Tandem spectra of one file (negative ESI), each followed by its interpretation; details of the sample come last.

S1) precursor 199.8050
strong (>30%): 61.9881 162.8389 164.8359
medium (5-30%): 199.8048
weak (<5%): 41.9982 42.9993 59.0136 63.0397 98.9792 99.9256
Likely inorganic or metal-containing ion. This scan alone may not settle the call. RT 543 s. Collision energy 35.

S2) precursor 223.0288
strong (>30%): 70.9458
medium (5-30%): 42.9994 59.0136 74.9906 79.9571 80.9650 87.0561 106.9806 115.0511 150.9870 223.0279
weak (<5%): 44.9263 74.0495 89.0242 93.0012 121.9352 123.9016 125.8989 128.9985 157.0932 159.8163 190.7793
Likely inorganic or metal-containing ion. RT 543 s. Collision energy 35.

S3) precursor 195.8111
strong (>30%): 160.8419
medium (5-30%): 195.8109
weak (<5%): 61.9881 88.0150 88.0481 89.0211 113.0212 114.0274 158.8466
Likely inorganic or metal-containing ion. This scan alone may not settle the call. RT 545 s. Collision energy 35.

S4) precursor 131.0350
strong (>30%): 87.0449 [C4H7O2-]
medium (5-30%): 59.0136 [C2H3O2-] 131.0345 [precursor]
weak (<5%): 41.9982 61.9881 69.0344 85.0657 100.9333 113.0241
[M-H]- of C5H8O4; best candidate, uncertain: Glutaric acid, O=C(O)CCCC(=O)O. RT 554 s. Collision energy 35.
Possible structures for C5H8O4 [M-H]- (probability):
  Glutaric acid, O=C(O)CCCC(=O)O: 65%
  Methylsuccinic acid, CC(CC(=O)O)C(=O)O: 4%
  2-hydroxy-2-methyl-3-oxobutanoic acid, CC(=O)C(C)(O)C(=O)O: 3%
  not listed: 28%

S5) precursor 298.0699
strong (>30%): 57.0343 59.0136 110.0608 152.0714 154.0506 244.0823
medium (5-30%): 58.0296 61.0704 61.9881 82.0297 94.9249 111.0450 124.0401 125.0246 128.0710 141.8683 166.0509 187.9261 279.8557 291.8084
By mass alone: 154.0506 C7H8NO3-, 152.0714 C8H10NO2-, 128.0710 C6H10NO2-, 124.0401 C6H6NO2-, 111.0450 C6H7O2-, 110.0608 C6H8NO-, 82.0297 C4H4NO-, 59.0136 C2H3O2-, 58.0296 C2H4NO-, 57.0343 C3H5O-. Candidate ion formulas, none certain: C10H17ClNO7-, score 0.45. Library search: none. RT 586 s. Collision energy 35.

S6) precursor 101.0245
strong (>30%): 57.0343 [C3H5O-] 59.0136 [C2H3O2-] 60.0169
medium (5-30%): 41.0030 [C2HO-] 49.0151 101.0242 [precursor]
Ion formula C4H5O3-; adduct and structure open. May be an in-source fragment. RT 596 s. Collision energy 35.

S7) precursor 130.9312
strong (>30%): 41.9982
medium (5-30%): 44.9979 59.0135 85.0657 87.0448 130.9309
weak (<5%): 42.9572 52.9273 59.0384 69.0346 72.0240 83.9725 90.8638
No confident formula. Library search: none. RT 597 s. Collision energy 35.

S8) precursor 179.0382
strong (>30%): 59.0136 [C2H3O2-]
weak (<5%): 50.7281
C6H11O4S-; most likely C6H12O4S as [M-H]-. No structure assigned. This scan alone may not settle the call. RT 599 s. Collision energy 35.

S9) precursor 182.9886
strong (>30%): 68.9955 [CF3-] 112.9853 [C2F3O2-]
weak (<5%): 59.0136 61.9881
Ion formula C3HF6O2-; adduct and structure open. Class: Organooxygen compounds. This scan alone may not settle the call. RT 605 s. Collision energy 35.

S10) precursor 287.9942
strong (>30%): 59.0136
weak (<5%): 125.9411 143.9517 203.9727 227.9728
By mass alone: 59.0136 C2H3O2-. Candidate ion formulas, none certain: C8H8N3O5P2-, score 0.23. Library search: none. RT 619 s. Collision energy 35.

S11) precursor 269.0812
strong (>30%): 79.9571 89.0241 [C3H5O3-] 211.0752 [C6H15N2O4S-]
medium (5-30%): 61.9881 80.9649 [HO3S-] 88.9877 [C2HO4-] 106.9805 [C2H3O3S-] 113.0785 136.0070 [C3H6NO3S-] 137.0148 150.0226 [C4H8NO3S-] 165.0336 [C4H9N2O3S-] 221.0595 [C7H13N2O4S-] 251.0703 [C8H15N2O5S-]
weak (<5%): 47.9948 59.0136 [C2H3O2-] 65.0128 65.8991 66.9623 193.0286 [C5H9N2O4S-] 193.0649 [C6H13N2O3S-]
Ion formula probably C8H17N2O6S-. RT 619 s. Collision energy 35.

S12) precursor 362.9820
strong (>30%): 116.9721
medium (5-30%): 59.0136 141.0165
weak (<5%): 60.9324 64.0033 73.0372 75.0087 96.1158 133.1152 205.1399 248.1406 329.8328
Likely salt cluster ion: C8H12O8ClNa4-. RT 630 s. Collision energy 35.

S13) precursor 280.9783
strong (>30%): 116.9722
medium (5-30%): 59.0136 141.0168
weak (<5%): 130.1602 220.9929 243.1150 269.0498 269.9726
Likely salt cluster ion: C6H9O6ClNa3-. RT 630 s. Collision energy 35.

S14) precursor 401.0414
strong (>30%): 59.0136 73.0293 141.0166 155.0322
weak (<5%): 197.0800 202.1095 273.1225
By mass alone: 73.0293 C3H5O2-, 59.0136 C2H3O2-. No confident formula. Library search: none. RT 632 s. Collision energy 35.

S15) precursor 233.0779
strong (>30%): 59.0136 [C2H3O2-] 70.0296 [C3H4NO-] 71.0136 [C3H3O2-] 128.0351 [C5H6NO3-]
medium (5-30%): 43.0186 [C2H3O-] 71.0248 [C2H3N2O-] 73.0293 [C3H5O2-] 82.0296 [C4H4NO-] 83.0248 [C3H3N2O-] 110.0245 [C5H4NO2-] 154.9471 172.9577
weak (<5%): 44.0139 64.0150 65.8842 66.0347 76.9701 80.8779 85.0167 86.0247 99.0327 101.0244 101.0352 109.0404 113.0354 [C4H5N2O2-] 145.0610 214.9141
C8H13N2O6-; most likely C8H14N2O6 as [M-H]-. No structure assigned. RT 640 s. Collision energy 35.

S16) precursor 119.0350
strong (>30%): 59.0135 [C2H3O2-]
Ion formula C4H7O4-; adduct and structure open. Another ion of the same compound would help confirm this. The spectrum may be mixed. RT 647 s. Collision energy 35.

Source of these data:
Species: Homo sapiens
MS platform: Thermo Orbitrap Fusion Lumos Tribrid
Preparation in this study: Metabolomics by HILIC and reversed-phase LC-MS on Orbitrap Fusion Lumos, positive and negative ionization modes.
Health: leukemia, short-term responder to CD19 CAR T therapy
Method: HILIC negative mode
Material: CAR-T cells
Treatment: untreated control
Sample metadata: outcome: Short term responders
Data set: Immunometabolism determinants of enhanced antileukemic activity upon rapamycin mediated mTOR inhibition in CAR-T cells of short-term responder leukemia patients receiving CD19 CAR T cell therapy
